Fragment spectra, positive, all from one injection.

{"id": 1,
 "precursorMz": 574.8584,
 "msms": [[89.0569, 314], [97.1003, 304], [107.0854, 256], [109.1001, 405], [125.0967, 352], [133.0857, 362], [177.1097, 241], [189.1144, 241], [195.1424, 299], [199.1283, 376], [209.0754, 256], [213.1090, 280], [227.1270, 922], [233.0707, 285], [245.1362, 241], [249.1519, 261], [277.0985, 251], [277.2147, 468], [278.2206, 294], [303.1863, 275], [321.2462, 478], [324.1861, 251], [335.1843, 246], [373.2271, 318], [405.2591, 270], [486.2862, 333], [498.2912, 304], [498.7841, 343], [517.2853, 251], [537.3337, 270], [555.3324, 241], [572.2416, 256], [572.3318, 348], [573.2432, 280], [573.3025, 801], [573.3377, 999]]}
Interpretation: Small ions: 133.0857 C6H13O3+, 125.0967 C8H13O+, 107.0854 C8H11+. No confident formula. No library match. Retention time: 262 s.

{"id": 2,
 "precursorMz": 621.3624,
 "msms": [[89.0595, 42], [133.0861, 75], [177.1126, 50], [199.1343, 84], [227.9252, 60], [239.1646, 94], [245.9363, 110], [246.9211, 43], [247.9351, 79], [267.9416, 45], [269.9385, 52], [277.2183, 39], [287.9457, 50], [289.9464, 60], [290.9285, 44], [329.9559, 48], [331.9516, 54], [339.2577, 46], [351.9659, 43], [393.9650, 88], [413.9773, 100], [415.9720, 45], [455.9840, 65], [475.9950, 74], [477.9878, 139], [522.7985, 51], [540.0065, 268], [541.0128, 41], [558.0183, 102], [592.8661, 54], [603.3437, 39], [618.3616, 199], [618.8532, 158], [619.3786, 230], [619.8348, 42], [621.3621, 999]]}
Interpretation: Small ions: 133.0861 C6H13O3+, 89.0595 C4H9O2+. No confident formula. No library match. Retention time: 263 s.

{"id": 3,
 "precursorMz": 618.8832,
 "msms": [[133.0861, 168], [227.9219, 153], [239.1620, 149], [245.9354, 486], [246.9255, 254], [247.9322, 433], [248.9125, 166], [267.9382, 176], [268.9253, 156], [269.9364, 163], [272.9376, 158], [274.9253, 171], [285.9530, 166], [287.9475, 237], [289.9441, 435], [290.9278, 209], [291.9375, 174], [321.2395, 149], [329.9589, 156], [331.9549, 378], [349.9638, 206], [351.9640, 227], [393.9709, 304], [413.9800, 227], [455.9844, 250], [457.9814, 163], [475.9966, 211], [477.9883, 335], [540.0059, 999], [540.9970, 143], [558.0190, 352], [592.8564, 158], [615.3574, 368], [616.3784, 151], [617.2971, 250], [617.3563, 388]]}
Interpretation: Likely inorganic or metal-containing ion. Confidence 0.80. Retention time: 264 s.
